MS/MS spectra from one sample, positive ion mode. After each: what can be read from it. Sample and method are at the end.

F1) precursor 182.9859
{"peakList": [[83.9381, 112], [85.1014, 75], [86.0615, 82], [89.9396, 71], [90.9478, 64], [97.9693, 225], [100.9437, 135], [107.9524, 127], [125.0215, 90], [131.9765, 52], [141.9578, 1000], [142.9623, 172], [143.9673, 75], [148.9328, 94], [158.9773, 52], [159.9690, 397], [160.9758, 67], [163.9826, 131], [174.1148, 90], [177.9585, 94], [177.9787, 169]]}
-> Best ion formula, uncertain: C9H4NaOS+. A better scan would help confirm this. Much of the strong signal is not assigned to this ion. It comes off at 87 s.

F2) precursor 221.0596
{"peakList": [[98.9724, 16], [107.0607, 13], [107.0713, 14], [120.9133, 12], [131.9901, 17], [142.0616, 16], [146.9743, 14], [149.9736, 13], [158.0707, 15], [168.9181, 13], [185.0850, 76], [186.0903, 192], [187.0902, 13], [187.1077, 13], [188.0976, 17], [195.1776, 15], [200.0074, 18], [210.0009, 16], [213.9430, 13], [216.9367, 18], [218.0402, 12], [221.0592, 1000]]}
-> Likely formula C10H9ClN4 ([M+H]+, ion C10H10ClN4+). A better scan would help confirm this. It comes off at 76 s.
Assigned peaks: 107.0607 = C6H7N2+ (C4H3ClN2 lost) | 158.0707 = C9H8N3+ (CH2ClN lost) | 221.0592 = precursor

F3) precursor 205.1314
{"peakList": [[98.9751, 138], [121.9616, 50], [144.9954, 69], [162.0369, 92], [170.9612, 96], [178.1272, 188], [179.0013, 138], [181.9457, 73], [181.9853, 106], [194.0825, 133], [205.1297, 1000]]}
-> The ion is C10H18N2NaO+. A better scan would help confirm this. It comes off at 178 s.

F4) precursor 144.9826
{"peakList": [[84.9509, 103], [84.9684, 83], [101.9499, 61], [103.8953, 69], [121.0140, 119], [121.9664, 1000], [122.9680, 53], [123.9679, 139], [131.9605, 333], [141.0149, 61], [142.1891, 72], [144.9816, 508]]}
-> Reads as inorganic or metal-containing ion. It comes off at 350 s.

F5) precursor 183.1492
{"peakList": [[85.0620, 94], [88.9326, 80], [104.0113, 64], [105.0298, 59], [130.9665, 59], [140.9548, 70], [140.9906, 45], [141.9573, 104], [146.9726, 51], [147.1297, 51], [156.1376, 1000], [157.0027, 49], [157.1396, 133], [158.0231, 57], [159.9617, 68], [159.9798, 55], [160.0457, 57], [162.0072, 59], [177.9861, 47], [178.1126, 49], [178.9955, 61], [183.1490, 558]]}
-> Best ion formula, uncertain: C10H19N2O+. It comes off at 178 s.
Assigned peaks: 156.1376 = C9H18NO+ (HCN lost) | 183.1490 = precursor

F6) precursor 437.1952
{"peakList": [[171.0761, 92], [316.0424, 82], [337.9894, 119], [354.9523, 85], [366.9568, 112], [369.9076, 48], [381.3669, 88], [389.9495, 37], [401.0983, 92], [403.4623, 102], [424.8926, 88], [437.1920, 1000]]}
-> Best ion formula, uncertain: C24H30NaO6+. This ion alone may not settle the call. It comes off at 369 s.

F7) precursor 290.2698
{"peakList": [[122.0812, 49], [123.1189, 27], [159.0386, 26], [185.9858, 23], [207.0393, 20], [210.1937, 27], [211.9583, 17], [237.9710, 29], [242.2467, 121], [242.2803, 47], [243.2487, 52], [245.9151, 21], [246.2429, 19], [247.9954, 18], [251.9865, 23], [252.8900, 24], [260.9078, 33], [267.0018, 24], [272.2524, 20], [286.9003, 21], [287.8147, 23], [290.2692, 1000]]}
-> Best ion formula, uncertain: C16H36NO3+. A better scan would help confirm this. It comes off at 328 s.

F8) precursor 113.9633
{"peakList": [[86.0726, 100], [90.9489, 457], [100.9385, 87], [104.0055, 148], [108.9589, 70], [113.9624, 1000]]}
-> Reads as inorganic or metal-containing ion. A better scan would help confirm this. It comes off at 301 s.

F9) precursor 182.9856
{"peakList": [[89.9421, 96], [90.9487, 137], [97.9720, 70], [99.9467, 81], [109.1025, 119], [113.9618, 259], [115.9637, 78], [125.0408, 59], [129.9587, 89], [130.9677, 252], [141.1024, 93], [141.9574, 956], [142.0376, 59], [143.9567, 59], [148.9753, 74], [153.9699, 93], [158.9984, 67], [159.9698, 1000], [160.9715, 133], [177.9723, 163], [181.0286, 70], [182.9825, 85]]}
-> Reads as inorganic or metal-containing ion. It comes off at 19 s.

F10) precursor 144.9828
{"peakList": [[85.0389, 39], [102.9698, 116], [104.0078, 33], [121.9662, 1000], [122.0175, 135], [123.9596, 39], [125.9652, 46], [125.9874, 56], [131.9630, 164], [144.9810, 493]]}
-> Best ion formula, uncertain: C5H2N2NaS+. A better scan would help confirm this. Much of the strong signal is not assigned to this ion. It comes off at 322 s.

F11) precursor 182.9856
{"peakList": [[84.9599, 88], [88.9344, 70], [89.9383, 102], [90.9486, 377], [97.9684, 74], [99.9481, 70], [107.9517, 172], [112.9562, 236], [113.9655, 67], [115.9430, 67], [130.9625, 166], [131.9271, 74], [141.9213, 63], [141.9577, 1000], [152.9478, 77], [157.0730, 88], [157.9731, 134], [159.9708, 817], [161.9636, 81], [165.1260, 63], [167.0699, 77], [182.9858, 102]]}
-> Reads as inorganic or metal-containing ion. It comes off at 51 s.

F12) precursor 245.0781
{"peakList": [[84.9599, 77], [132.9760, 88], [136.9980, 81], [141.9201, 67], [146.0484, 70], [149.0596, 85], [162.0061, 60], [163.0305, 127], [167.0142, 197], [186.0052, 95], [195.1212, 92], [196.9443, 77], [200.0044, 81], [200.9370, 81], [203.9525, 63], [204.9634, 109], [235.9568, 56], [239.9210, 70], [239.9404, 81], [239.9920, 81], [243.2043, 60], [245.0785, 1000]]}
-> Best ion formula, uncertain: C12H14NaO4+. A better scan would help confirm this. It comes off at 309 s.

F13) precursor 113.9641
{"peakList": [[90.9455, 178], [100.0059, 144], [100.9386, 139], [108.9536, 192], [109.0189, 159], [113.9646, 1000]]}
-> Reads as inorganic or metal-containing ion. A better scan would help confirm this. It comes off at 85 s.

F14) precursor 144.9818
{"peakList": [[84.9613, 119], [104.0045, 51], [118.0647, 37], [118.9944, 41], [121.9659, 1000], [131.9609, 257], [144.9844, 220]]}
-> Reads as inorganic or metal-containing ion. It comes off at 196 s.

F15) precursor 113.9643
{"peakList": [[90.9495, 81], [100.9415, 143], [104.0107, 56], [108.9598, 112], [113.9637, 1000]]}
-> Reads as iron adduct ion (FeC2H4NO+). A better scan would help confirm this. It comes off at 148 s.

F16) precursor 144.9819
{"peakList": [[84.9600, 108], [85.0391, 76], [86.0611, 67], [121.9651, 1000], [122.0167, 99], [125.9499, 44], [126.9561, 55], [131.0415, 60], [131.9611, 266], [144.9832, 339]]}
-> Reads as inorganic or metal-containing ion. It comes off at 84 s.

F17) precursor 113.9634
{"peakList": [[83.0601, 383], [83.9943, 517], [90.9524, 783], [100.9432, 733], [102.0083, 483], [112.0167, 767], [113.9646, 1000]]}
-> Reads as inorganic or metal-containing ion. A better scan would help confirm this. It comes off at 264 s.

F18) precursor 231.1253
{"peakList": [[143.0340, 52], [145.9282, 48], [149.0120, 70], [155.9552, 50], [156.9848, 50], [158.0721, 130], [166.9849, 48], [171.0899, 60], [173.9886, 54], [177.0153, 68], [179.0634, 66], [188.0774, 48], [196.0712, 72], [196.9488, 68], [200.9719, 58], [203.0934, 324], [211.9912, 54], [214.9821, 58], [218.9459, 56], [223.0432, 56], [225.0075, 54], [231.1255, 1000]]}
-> Best ion formula, uncertain: C12H15N4O+. A better scan would help confirm this. It comes off at 106 s.

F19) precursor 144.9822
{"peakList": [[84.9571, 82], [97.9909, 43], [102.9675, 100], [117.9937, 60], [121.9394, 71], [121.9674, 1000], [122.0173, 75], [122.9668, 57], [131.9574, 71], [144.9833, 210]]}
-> Best ion formula, uncertain: C5H2N2NaS+. A better scan would help confirm this. Much of the strong signal is not assigned to this ion. It comes off at 239 s.

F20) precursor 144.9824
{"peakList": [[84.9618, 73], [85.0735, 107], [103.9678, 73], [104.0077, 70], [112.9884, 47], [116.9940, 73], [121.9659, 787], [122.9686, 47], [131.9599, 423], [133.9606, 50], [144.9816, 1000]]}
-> Reads as inorganic or metal-containing ion. It comes off at 120 s.

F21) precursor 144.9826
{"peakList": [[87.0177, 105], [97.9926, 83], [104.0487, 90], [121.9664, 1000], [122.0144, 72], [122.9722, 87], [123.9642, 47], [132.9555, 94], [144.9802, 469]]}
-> Best ion formula, uncertain: C5H2N2NaS+. A better scan would help confirm this. Much of the strong signal is not assigned to this ion. It comes off at 283 s.

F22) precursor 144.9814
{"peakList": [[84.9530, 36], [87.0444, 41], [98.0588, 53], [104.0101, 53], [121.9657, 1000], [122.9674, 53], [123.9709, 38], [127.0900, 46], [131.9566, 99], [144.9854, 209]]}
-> Best ion formula, uncertain: C2H7ClO3P+. A better scan would help confirm this. Much of the strong signal is not assigned to this ion. It comes off at 167 s.

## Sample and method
Acquired on: maXis 4G
Run type: blank
Title: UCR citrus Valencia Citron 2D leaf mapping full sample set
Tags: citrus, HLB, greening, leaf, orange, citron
